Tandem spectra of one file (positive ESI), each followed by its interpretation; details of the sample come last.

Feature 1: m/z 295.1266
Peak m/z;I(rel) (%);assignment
84.046;15.30;
119.049;15.98;C8H7O+
120.084;21.30;
136.074;35.57;
166.085;87.45;C9H12NO2+
167.089;12.37;
182.082;23.71;
192.056;10.31;
236.136;8.25;
238.214;10.65;
245.061;8.42;
278.100;15.30;C14H16NO5+ (loss of NH3)
289.181;11.85;
295.129;100.00;C14H19N2O5+ (precursor)
What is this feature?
[M+H]+ of C14H18N2O5; best candidate, uncertain: Glutamylphenylalanine, NC(CCC(=O)NC(Cc1ccccc1)C(=O)O)C(=O)O. Class: Carboxylic acids and derivatives. Retention 109 s.
Possible structures for C14H18N2O5 [M+H]+ (probability): Glutamylphenylalanine, NC(CCC(=O)NC(Cc1ccccc1)C(=O)O)C(=O)O: 56%; 4-amino-4-[(1-carboxy-2-phenylethyl)carbamoyl]butanoic acid, NC(CCC(=O)O)C(=O)NC(Cc1ccccc1)C(=O)O: 4%; not listed: 40%

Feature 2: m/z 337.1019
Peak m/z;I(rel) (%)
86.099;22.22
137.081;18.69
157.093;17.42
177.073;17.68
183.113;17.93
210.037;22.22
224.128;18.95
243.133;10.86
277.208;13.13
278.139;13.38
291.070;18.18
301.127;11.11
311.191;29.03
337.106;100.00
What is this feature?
Ion formula probably C18H18NaO5+. This ion alone may not settle the call. Much of the strong signal is not assigned to this ion. Retention 105 s.

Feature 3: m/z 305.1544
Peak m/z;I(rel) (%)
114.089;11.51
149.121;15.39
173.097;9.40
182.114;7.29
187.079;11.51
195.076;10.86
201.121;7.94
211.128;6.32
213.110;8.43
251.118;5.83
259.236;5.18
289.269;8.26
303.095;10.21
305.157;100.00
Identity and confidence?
Ion formula probably C12H26NaO7+. This ion alone may not settle the call. Retention 110 s.

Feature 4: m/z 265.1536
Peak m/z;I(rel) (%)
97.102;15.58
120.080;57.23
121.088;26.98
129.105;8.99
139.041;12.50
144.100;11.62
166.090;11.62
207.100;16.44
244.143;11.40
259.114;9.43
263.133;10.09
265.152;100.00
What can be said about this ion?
Fragments with one fitting formula: 120.080 C8H10N+, 97.102 C7H13+. Tentative formulas, best first: C14H21N2O3+ 0.50. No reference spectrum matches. Retention 119 s.

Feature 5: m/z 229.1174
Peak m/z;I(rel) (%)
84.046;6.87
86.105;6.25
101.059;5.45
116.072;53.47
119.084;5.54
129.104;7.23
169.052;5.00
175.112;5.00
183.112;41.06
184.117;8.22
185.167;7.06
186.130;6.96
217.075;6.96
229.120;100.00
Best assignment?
Mass differences fit CH2O2 to 183.112. Tentative formulas, best first: C10H17N2O4+ 0.75. Top candidate: [M+H]+ of C10H16N2O4. If C10H17N2O4+: peaks explained: 183.112 C9H15N2O2+, 116.072 C5H10NO2+, 101.059 C5H9O2+. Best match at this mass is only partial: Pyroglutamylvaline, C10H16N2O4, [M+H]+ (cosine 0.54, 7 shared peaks). Retention 95 s.

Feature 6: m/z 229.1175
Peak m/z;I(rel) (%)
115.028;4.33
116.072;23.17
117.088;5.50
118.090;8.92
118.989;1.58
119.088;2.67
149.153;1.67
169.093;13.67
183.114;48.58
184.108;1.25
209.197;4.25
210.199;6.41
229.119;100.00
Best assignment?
The ion is C10H17N2O4+. A better scan would help confirm this. Retention 93 s.

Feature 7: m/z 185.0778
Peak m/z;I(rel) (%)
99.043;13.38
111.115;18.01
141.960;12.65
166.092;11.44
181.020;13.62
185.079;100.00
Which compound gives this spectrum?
The ion is C7H14NaO4+. This ion alone may not settle the call. Retention 91 s.

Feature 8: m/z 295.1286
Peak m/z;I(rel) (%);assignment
87.096;12.81;
120.079;11.94;C8H10N+
136.075;38.75;C8H10NO+
149.060;21.97;C9H9O2+
166.085;70.75;C9H12NO2+
167.092;30.44;C6H15O5+
177.082;15.05;
182.082;11.59;C9H12NO3+
186.090;14.54;C12H12NO+
209.192;11.59;
252.090;13.15;
255.223;13.32;
293.261;11.94;
295.131;100.00;C14H19N2O5+ (precursor)
Which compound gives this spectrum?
[M+H]+ of C14H18N2O5; best candidate, uncertain: Glutamylphenylalanine, NC(CCC(=O)NC(Cc1ccccc1)C(=O)O)C(=O)O. Class: Carboxylic acids and derivatives. Retention 108 s.
Possible structures for C14H18N2O5 [M+H]+ (probability): Glutamylphenylalanine, NC(CCC(=O)NC(Cc1ccccc1)C(=O)O)C(=O)O: 61%; not listed: 39%

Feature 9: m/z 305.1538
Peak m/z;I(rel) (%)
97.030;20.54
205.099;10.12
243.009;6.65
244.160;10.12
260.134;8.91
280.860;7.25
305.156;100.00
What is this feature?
Ion formula probably C12H26NaO7+. This ion alone may not settle the call. Retention 107 s.

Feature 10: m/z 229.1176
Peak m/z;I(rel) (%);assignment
86.096;5.17;C5H12N+
103.078;5.70;
116.070;32.88;C5H10NO2+
118.087;40.74;C5H12NO2+
121.022;3.03;
139.111;3.21;
149.062;3.39;
159.134;7.04;
163.945;7.84;
173.151;5.17;
183.112;98.73;C9H15N2O2+ (loss of CH2O2)
184.117;8.73;
212.107;4.99;
229.116;100.00;C10H17N2O4+ (precursor)
Best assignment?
[M+H]+ of C10H16N2O4; a weak lead is Pyroglutamylvaline, CC(C)C(NC(=O)C1CCC(=O)N1)C(=O)O or something close to it. Class: Carboxylic acids and derivatives. Retention 92 s.
Possible structures for C10H16N2O4 [M+H]+ (probability): Pyroglutamylvaline, CC(C)C(NC(=O)C1CCC(=O)N1)C(=O)O: 31%; 3-(3,6-dioxo-5-propan-2-ylpiperazin-2-yl)propanoic acid, CC(C)C1NC(=O)C(CCC(=O)O)NC1=O: 11%; not listed: 58%

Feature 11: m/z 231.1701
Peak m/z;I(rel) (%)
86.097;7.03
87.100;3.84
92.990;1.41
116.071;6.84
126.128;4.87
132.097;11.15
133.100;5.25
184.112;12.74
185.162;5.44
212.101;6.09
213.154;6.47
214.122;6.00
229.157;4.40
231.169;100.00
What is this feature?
The ion is C11H23N2O3+. A better scan would help confirm this. Retention 93 s.

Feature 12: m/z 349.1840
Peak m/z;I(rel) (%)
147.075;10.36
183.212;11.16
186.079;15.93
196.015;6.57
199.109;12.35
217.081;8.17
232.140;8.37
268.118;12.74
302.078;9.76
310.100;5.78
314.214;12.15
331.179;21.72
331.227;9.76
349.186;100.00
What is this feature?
Ion formula probably C18H23F2N4O+. A better scan would help confirm this. Retention 110 s.

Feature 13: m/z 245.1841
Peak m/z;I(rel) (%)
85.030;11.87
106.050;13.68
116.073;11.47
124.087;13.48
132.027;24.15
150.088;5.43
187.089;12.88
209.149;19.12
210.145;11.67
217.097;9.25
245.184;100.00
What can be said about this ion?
The ion is C12H25N2O3+. A better scan would help confirm this. Retention 117 s.

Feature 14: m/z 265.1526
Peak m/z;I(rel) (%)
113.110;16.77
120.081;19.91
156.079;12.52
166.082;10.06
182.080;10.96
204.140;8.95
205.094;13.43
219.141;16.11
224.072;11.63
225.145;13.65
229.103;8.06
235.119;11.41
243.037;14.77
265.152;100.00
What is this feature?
Ion formula probably C14H21N2O3+. A better scan would help confirm this. Retention 118 s.

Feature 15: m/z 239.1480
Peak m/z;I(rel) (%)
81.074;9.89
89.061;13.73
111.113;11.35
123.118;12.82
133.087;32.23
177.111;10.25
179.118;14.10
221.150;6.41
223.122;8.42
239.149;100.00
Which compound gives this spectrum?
The ion is C10H23O6+. A better scan would help confirm this. Retention 108 s.

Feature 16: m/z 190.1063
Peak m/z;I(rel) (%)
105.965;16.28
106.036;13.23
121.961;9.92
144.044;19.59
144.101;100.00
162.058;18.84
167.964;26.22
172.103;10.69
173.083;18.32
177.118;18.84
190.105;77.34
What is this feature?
The ion is C8H16NO4+. Retention 109 s.

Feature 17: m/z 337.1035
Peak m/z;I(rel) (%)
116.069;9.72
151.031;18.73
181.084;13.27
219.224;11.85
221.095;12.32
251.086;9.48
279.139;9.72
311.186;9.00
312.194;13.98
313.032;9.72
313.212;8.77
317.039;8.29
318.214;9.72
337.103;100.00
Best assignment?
Ion formula probably C18H18NaO5+. This ion alone may not settle the call. Retention 101 s.

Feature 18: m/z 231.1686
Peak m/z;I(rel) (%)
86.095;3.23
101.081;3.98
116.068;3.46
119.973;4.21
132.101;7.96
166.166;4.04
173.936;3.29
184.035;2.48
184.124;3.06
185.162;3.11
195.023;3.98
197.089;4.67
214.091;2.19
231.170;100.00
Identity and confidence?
The ion is C11H23N2O3+. A better scan would help confirm this. Retention 95 s.

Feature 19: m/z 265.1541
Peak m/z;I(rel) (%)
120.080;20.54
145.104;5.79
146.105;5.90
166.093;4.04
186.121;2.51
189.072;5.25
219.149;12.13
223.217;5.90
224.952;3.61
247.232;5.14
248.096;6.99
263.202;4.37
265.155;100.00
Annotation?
Ion formula probably C14H21N2O3+. Retention 120 s.

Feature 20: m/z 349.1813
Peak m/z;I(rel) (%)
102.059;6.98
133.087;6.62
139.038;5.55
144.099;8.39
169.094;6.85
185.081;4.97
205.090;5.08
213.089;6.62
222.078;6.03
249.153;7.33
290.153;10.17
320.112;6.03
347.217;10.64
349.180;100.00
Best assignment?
Ion formula probably C18H23F2N4O+. A better scan would help confirm this. Retention 115 s.

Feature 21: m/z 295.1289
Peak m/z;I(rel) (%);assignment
84.043;9.22;C4H6NO+
86.097;13.64;C5H12N+
99.060;8.96;
121.086;9.36;C5H13O3+
136.079;14.17;
166.086;47.58;C9H12NO2+
176.040;8.29;
182.079;14.04;
186.090;10.56;C12H12NO+
232.091;7.09;
237.216;7.49;
277.143;10.30;
278.100;19.12;C14H16NO5+ (loss of NH3)
295.126;100.00;C14H19N2O5+ (precursor)
What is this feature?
[M+H]+ of C14H18N2O5; best candidate, uncertain: Glutamylphenylalanine, NC(CCC(=O)NC(Cc1ccccc1)C(=O)O)C(=O)O. Class: Carboxylic acids and derivatives. Retention 106 s.
Possible structures for C14H18N2O5 [M+H]+ (probability): Glutamylphenylalanine, NC(CCC(=O)NC(Cc1ccccc1)C(=O)O)C(=O)O: 61%; NC1COCC1C(=O)NC(Cc1ccc(O)cc1)C(=O)O: 4%; not listed: 35%

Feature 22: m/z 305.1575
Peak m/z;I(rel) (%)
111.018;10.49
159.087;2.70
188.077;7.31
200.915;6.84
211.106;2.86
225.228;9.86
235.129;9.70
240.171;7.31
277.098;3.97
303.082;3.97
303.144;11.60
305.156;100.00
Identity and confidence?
Ion formula probably C12H26NaO7+. This ion alone may not settle the call. Retention 112 s.

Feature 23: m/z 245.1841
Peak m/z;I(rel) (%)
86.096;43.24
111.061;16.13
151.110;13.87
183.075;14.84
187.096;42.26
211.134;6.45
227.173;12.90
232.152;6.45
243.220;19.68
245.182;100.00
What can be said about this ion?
Mass differences fit H2O to 227.173. Fragments with one fitting formula: 86.096 C5H12N+. No formula scored well. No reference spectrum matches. Retention 119 s.

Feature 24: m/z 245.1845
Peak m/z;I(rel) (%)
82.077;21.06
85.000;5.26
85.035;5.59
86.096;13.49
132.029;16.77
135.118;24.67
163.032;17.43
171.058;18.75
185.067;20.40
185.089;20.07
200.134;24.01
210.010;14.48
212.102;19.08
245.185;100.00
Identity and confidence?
Ion formula probably C12H25N2O3+. A better scan would help confirm this. Retention 109 s.

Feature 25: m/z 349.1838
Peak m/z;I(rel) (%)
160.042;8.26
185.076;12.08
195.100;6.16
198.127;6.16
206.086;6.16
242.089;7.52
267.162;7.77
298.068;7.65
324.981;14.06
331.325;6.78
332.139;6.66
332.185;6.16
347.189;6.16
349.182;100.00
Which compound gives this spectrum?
Ion formula probably C18H23F2N4O+. A better scan would help confirm this. Retention 116 s.

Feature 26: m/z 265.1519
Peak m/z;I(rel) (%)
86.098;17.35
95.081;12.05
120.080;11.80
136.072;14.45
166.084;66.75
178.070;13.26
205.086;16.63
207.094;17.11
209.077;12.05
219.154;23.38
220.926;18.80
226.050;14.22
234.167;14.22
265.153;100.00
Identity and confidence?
Ion formula probably C14H21N2O3+. A better scan would help confirm this. Much of the strong signal is not assigned to this ion. Retention 112 s.

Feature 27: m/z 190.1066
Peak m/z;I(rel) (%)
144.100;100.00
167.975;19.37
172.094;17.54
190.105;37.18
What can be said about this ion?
The ion is C8H16NO4+. A better scan would help confirm this. Retention 106 s.

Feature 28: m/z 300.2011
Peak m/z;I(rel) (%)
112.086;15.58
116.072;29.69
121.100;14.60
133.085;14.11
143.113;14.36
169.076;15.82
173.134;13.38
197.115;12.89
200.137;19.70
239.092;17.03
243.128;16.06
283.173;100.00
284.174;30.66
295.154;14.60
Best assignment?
The ion is C12H30NO7+. A better scan would help confirm this. Retention 119 s.

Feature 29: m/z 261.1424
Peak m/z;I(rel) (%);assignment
81.036;1.93;
86.096;2.47;C5H12N+
112.037;2.06;
130.049;3.83;C5H8NO3+
132.101;15.20;C6H14NO2+
133.103;4.83;
142.048;1.57;
143.053;1.76;
198.111;5.73;C10H16NO3+ (loss of CH5NO2)
199.119;1.55;
215.139;1.79;C10H19N2O3+ (loss of CH2O2)
243.130;2.01;
244.119;10.50;C11H18NO5+ (loss of NH3)
261.144;100.00;C11H21N2O5+ (precursor)
What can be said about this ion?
[M+H]+ of C11H20N2O5; a weak lead is gamma-Glutamylleucine, CC(C)CC(NC(=O)CCC(N)C(=O)O)C(=O)O or something close to it. Class: Carboxylic acids and derivatives. Retention 98 s.
Possible structures for C11H20N2O5 [M+H]+ (probability): gamma-Glutamylleucine, CC(C)CC(NC(=O)CCC(N)C(=O)O)C(=O)O: 63%; gamma-Glu-Ile, CCC(C)C(NC(=O)CCC(N)C(=O)O)C(=O)O: 9%; not listed: 28%

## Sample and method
Organism: Homo sapiens
Instrument: maXis
Study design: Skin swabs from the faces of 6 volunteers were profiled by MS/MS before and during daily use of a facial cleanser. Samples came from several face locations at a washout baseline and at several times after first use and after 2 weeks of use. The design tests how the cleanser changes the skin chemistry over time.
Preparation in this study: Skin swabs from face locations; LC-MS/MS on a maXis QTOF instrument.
Time: day 14, 4 hours after use
Treatment: Colgate facial cleanser
Material: facial skin swab
Data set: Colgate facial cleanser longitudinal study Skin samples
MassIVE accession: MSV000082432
